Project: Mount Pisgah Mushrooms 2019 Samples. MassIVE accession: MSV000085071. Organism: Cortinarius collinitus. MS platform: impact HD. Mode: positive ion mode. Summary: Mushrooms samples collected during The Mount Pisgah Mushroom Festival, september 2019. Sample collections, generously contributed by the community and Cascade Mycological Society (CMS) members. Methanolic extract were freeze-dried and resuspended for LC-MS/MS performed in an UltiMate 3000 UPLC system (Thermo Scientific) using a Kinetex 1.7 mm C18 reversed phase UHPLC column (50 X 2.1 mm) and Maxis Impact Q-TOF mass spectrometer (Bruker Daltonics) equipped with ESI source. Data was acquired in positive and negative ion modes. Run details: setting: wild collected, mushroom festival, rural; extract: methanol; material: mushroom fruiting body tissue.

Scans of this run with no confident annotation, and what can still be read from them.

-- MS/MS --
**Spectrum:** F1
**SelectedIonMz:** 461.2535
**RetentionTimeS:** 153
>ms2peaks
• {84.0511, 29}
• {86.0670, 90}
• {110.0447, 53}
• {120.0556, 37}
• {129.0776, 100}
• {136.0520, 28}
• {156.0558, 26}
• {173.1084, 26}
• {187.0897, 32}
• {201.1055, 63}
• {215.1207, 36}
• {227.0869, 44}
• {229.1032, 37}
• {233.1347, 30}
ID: Fragments with one fitting formula: 120.0556 C6H6N3+. No formula scored well. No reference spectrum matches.

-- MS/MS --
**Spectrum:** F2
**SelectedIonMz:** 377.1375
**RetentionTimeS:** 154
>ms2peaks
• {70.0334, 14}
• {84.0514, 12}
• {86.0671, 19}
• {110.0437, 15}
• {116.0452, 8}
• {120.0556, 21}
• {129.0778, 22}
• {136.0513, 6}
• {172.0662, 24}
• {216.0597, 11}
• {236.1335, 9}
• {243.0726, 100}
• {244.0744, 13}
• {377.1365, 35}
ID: Fragments with one fitting formula: 120.0556 C6H6N3+. No formula scored well. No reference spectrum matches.

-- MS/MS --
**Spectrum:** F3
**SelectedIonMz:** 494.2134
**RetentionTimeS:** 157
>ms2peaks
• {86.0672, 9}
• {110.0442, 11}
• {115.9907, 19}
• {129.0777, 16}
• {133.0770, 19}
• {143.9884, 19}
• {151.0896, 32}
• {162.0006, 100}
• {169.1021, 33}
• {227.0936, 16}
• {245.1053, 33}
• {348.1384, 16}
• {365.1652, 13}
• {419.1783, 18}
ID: Fragments with one fitting formula: 169.1021 C13H13+. No formula scored well. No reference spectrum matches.

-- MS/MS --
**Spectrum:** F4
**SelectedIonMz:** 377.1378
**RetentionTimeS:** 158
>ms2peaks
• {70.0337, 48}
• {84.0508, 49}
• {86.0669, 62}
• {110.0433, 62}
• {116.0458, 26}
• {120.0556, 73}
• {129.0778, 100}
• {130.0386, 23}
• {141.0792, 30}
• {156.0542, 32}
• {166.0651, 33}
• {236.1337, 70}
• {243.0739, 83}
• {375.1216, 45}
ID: Fragments with one fitting formula: 120.0556 C6H6N3+. No formula scored well. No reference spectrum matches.

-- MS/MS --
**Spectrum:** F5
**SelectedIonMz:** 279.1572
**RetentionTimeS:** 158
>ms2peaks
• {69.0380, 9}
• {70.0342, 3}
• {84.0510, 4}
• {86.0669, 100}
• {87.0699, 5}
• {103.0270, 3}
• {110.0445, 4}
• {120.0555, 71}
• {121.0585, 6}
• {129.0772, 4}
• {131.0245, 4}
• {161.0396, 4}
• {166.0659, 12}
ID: Fragments with one fitting formula: 120.0555 C6H6N3+. No formula scored well. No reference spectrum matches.

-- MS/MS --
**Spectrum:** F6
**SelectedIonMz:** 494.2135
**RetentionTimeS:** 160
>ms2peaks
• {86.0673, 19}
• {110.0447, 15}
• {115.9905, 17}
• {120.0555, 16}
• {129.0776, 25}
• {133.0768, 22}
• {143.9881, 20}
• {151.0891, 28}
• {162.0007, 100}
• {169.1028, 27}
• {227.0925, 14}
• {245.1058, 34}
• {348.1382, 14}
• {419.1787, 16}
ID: Mass differences fit C2H5NO2 to 419.1787. Fragments with one fitting formula: 120.0555 C6H6N3+. No formula scored well. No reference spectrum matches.

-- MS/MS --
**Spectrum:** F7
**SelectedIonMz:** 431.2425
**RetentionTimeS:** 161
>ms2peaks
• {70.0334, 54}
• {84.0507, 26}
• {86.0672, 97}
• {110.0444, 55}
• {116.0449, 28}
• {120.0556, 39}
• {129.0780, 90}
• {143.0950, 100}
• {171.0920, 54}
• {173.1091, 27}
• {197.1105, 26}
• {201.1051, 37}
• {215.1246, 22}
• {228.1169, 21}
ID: Fragments with one fitting formula: 171.0920 C11H11N2+, 120.0556 C6H6N3+. No formula scored well. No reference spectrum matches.

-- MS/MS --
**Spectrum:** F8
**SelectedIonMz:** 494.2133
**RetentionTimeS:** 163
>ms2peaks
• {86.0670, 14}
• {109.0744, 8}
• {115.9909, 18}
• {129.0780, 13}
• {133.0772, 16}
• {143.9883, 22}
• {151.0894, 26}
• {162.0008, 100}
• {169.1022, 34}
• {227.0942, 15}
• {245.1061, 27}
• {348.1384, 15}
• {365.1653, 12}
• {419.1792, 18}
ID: Mass differences fit C2H5NO2 to 419.1792. No formula scored well. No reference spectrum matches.

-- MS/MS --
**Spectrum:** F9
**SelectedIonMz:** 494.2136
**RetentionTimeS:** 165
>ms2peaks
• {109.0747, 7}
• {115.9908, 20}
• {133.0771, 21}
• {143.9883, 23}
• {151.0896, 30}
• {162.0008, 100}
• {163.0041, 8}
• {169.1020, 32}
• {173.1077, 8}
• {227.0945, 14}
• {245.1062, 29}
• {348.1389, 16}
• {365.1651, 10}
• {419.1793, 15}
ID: Mass differences fit C2H5NO2 to 419.1793. Fragments with one fitting formula: 169.1020 C13H13+. No formula scored well. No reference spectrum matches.

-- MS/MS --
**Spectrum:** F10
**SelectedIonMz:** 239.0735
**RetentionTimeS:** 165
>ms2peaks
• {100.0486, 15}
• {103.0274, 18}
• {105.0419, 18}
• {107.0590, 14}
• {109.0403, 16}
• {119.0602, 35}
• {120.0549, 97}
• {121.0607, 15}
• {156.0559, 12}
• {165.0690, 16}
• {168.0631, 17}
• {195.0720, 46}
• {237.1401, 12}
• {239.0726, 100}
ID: No formula scored well. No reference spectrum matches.

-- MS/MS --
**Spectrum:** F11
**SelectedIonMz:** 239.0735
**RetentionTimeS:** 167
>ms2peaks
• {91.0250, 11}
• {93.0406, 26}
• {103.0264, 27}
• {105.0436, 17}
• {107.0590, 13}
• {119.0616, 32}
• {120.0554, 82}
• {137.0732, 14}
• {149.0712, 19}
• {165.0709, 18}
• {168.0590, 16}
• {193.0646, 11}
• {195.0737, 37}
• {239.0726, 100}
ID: No formula scored well. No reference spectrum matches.

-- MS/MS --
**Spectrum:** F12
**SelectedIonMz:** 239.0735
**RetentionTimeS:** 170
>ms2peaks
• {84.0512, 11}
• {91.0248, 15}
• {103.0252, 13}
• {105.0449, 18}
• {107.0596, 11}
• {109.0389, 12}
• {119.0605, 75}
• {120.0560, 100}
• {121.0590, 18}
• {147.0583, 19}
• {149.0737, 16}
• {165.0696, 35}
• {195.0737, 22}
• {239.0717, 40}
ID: Fragments with one fitting formula: 109.0389 C5H5N2O+. No formula scored well. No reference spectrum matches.

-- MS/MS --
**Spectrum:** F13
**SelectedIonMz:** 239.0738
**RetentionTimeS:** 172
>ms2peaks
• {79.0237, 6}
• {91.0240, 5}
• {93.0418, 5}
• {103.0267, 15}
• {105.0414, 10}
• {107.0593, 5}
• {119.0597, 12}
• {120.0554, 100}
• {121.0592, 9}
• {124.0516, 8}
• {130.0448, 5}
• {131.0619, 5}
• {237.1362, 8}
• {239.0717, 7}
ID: No formula scored well. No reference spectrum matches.

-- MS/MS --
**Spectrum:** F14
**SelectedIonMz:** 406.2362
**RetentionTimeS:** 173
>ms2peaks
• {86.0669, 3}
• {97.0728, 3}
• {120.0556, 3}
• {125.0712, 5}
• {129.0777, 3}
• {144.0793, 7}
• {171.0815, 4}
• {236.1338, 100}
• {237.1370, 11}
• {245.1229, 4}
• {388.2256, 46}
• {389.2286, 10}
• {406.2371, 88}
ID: Mass differences fit H2O to 388.2256. Fragments with one fitting formula: 125.0712 C6H9N2O+. No formula scored well. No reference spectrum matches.

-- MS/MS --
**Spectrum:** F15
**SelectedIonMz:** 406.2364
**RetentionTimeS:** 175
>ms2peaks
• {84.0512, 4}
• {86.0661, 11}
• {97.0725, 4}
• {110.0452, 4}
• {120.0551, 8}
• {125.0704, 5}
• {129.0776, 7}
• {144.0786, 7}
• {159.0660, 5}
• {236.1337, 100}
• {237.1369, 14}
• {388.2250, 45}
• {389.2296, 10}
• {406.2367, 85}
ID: Mass differences fit H2O to 388.2250. Fragments with one fitting formula: 120.0551 C6H6N3+. No formula scored well. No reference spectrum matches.

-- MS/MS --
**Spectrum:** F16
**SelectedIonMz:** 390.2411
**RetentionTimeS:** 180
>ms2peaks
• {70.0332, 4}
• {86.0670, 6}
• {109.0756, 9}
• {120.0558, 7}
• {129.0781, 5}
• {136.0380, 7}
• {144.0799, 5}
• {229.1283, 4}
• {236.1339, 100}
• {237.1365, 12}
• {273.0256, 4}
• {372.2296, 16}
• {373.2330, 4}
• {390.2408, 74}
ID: Mass differences fit H2O to 372.2296. Fragments with one fitting formula: 144.0799 C10H10N+, 109.0756 C6H9N2+. No formula scored well. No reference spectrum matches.

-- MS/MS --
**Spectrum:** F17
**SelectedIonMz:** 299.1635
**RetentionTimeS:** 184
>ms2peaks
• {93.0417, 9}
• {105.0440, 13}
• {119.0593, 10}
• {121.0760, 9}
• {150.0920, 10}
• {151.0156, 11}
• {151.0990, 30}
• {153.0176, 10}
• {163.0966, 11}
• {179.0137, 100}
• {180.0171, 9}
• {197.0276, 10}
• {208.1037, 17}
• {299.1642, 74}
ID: Fragments with one fitting formula: 150.0920 C9H12NO+, 121.0760 C7H9N2+, 105.0440 C6H5N2+. No formula scored well. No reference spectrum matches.

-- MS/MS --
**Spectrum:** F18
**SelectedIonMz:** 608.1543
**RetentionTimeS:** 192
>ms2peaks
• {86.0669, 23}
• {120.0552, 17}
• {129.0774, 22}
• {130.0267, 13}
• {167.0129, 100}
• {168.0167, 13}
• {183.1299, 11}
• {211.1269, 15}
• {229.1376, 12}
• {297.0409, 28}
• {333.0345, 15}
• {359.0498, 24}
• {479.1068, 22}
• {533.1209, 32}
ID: Mass differences fit C2H5NO2 to 533.1209. Fragments with one fitting formula: 120.0552 C6H6N3+. No formula scored well. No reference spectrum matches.

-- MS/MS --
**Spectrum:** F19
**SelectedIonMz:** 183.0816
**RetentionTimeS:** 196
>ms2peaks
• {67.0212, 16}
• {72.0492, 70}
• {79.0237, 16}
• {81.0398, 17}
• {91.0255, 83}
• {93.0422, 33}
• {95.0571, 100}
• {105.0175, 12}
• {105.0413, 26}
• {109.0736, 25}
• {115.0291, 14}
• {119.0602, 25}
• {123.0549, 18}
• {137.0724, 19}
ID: No formula scored well. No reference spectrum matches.

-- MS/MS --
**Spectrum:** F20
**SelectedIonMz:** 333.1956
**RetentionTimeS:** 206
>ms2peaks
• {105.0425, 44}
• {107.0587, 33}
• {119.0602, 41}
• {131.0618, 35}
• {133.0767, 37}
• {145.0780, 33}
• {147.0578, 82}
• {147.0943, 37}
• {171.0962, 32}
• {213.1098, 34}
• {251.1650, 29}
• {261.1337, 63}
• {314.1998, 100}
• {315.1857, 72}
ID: Fragments with one fitting formula: 119.0602 C7H7N2+. No formula scored well. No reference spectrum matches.

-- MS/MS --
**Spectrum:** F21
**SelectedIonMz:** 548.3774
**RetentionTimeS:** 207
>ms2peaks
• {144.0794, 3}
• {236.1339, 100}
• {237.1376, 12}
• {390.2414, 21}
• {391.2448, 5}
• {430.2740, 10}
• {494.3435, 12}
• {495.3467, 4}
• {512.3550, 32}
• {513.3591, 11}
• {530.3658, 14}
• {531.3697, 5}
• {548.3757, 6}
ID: Mass differences fit H2O to 530.3658, 2 H2O to 512.3550, 3 H2O to 494.3435. No formula scored well. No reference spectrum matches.

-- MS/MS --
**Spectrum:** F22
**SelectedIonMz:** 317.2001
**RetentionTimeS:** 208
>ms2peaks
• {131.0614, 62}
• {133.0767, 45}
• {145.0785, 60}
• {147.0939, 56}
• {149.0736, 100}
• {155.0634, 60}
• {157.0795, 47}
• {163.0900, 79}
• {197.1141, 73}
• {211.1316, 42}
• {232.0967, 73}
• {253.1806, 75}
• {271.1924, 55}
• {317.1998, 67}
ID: No formula scored well. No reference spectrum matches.

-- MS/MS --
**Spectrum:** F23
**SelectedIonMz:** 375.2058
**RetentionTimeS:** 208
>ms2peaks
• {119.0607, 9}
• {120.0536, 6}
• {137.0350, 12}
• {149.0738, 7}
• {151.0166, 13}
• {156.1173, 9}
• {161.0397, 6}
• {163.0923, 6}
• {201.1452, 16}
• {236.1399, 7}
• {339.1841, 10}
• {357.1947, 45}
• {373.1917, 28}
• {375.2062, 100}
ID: Mass differences fit H2O to 357.1947, 2 H2O to 339.1841. Fragments with one fitting formula: 119.0607 C7H7N2+. No formula scored well. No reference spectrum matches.

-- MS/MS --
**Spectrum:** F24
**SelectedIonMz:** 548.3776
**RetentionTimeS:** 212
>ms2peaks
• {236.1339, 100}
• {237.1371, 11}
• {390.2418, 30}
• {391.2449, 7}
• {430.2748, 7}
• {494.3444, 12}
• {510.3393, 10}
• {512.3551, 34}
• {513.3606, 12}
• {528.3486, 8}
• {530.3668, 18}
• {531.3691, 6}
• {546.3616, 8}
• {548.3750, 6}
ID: Mass differences fit H2O to 530.3668, 2 H2O to 512.3551, 3 H2O to 494.3444. No formula scored well. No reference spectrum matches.

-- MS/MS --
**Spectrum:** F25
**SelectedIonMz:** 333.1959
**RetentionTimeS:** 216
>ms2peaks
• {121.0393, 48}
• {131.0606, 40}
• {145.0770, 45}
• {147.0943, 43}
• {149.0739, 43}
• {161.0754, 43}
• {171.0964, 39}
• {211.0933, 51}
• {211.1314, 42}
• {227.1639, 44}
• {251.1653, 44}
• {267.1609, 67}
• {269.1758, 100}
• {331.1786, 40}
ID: Fragments with one fitting formula: 131.0606 C8H7N2+. No formula scored well. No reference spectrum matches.

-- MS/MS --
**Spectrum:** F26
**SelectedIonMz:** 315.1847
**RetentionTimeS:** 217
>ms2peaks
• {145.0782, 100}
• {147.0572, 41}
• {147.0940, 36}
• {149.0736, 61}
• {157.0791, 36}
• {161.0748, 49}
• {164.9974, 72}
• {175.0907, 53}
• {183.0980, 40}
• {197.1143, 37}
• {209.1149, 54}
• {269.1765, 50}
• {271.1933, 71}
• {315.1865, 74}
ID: Mass differences fit CO2 to 271.1933. No formula scored well. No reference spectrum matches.

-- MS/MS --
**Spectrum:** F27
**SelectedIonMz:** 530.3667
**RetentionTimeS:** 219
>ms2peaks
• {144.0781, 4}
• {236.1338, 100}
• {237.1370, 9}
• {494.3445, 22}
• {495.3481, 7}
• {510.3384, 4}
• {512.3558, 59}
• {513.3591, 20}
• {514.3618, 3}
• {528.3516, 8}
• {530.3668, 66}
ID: Mass differences fit H2O to 512.3558, 2 H2O to 494.3445. No formula scored well. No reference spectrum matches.

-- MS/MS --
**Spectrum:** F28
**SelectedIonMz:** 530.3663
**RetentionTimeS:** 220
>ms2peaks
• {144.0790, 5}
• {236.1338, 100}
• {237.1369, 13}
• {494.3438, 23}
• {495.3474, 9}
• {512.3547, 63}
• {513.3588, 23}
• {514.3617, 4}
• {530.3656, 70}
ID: Mass differences fit H2O to 512.3547, 2 H2O to 494.3438. No formula scored well. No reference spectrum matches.

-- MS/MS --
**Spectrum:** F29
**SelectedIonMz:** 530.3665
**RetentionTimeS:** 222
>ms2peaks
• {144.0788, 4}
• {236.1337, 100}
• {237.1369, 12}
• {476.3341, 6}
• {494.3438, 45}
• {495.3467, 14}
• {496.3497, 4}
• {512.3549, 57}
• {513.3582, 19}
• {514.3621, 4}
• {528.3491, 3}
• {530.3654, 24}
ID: Mass differences fit H2O to 512.3549, 2 H2O to 494.3438. No formula scored well. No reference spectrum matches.
